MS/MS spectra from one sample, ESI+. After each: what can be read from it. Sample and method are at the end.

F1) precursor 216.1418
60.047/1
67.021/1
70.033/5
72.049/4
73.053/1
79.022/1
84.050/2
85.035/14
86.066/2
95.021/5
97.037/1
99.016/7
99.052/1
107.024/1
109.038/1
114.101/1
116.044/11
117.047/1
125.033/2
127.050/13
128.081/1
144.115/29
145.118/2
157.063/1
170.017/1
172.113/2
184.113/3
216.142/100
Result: Unknown. Elutes at 31 s.

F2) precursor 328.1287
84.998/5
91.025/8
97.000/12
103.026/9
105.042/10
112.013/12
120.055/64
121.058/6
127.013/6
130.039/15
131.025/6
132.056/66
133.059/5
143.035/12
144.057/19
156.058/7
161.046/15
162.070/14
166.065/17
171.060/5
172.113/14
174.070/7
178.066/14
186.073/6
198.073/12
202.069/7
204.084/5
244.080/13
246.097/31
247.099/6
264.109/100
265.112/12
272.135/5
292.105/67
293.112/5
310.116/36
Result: By mass alone: 172.113 C12H14N+, 130.039 C7H4N3+, 120.055 C6H6N3+. Elutes at 39 s.

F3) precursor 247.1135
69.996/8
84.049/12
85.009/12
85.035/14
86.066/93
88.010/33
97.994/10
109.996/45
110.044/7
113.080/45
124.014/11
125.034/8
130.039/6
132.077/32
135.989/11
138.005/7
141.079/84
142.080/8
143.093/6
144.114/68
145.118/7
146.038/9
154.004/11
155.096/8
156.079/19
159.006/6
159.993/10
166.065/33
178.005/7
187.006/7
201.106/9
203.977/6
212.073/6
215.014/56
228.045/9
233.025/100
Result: Not annotated. Elutes at 42 s.

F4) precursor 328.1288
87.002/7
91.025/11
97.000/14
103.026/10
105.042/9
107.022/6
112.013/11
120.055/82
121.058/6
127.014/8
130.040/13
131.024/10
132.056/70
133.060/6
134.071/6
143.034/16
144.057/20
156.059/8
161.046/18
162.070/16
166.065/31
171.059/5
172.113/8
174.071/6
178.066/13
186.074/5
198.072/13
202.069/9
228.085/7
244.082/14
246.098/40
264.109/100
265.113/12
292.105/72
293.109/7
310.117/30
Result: Mass differences fit H2O to 310.117. By mass alone: 172.113 C12H14N+, 134.071 C7H8N3+, 120.055 C6H6N3+. Elutes at 38 s.

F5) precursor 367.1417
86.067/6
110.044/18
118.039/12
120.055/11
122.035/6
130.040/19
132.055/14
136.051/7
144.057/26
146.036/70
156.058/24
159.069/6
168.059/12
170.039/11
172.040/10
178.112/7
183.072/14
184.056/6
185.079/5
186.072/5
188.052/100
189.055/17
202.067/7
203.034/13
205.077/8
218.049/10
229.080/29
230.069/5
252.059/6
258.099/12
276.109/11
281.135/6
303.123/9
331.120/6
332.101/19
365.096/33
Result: By mass alone: 132.055 C7H6N3+, 122.035 C5H4N3O+. Elutes at 49 s.

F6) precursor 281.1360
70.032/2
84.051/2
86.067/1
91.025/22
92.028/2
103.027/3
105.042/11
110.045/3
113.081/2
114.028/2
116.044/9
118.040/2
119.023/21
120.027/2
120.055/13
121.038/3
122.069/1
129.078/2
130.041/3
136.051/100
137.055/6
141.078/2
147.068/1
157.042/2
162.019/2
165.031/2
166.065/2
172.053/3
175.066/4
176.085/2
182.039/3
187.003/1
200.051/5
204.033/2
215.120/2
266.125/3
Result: Peaks explained: 136.051 C6H6N3O+, 120.055 C6H6N3+. Best ion formula, uncertain: C11H17N6O3+. Elutes at 43 s.

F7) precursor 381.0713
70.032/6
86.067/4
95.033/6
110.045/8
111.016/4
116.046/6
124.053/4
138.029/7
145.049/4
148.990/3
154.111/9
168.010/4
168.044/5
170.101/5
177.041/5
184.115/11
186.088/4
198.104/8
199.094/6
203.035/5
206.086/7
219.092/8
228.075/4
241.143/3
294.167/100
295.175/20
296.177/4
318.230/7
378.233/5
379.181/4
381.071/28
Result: Likely inorganic or metal-containing ion. A better scan would help confirm this. Elutes at 14 s.

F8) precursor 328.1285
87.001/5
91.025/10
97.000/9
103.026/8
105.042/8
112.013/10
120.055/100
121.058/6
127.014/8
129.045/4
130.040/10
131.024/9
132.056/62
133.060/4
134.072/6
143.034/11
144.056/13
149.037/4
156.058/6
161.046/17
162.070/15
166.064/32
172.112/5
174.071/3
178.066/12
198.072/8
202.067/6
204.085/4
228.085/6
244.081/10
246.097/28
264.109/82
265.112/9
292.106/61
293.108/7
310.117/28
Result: Mass differences fit H2O to 310.117, 2 H2O to 292.106. Elutes at 36 s.

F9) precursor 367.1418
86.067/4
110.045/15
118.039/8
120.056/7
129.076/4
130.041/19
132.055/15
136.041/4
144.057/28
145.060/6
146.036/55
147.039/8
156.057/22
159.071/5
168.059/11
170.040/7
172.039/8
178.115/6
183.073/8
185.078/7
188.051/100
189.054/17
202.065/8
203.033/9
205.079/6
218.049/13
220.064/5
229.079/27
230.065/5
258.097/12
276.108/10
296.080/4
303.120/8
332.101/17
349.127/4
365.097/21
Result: By mass alone: 132.055 C7H6N3+, 120.056 C6H6N3+. Elutes at 50 s.

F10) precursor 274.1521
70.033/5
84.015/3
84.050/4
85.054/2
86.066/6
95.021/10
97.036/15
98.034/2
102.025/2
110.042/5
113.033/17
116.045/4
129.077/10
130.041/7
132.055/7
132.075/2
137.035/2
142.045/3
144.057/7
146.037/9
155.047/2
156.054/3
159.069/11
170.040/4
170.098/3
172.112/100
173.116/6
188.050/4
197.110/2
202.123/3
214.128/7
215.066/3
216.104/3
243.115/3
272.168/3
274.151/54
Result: No annotation. Elutes at 51 s.

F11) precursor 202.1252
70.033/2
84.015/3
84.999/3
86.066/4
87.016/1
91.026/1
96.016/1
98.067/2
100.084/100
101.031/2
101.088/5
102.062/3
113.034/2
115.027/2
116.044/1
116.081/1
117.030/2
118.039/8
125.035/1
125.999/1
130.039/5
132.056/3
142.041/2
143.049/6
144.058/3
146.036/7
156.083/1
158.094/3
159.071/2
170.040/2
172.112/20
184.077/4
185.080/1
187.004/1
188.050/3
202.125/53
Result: Unassigned. Elutes at 28 s.

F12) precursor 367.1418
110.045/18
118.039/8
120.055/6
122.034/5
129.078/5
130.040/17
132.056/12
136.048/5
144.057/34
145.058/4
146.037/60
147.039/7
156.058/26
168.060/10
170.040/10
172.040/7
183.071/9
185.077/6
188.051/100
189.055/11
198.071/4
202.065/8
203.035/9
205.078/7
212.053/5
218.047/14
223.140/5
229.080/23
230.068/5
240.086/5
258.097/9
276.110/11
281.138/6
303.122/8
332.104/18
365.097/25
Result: Mass differences fit H2O + NH3 to 332.104. By mass alone: 132.056 C7H6N3+. Elutes at 48 s.

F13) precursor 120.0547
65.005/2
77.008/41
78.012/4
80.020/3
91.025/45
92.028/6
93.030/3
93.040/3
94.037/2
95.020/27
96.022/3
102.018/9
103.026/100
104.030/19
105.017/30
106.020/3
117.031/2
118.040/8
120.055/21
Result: By mass alone: 118.040 C6H4N3+. Elutes at 27 s.

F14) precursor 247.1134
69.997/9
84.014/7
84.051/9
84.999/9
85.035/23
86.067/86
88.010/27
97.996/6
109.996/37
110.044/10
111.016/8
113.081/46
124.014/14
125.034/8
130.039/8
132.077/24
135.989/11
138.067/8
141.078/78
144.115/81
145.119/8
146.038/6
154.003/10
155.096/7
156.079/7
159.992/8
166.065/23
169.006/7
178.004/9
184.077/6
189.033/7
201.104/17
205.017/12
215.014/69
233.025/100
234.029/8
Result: Not annotated. Elutes at 43 s.

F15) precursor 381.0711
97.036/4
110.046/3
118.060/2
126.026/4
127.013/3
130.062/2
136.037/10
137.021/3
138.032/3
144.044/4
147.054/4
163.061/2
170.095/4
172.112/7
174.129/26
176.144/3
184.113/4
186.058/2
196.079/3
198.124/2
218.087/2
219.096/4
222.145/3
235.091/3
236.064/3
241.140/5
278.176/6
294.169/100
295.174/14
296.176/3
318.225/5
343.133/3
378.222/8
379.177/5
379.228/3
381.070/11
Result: Likely inorganic or metal-containing ion. A better scan would help confirm this. Elutes at 16 s.

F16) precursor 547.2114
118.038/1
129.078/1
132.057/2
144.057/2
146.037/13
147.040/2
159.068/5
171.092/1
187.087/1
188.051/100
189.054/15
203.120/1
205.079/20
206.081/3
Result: Candidate ion formulas, none certain: C27H35N2O8S+, score 0.08. Elutes at 44 s.

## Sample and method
Organism or sample type: Collybia cookei
Instrument: impact HD
Study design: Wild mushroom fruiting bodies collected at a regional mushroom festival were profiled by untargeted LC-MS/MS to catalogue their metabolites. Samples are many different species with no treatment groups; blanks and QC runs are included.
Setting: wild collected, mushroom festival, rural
Material: mushroom fruiting body tissue
Extract: methanol
Project: Mount Pisgah Mushrooms 2019 Samples
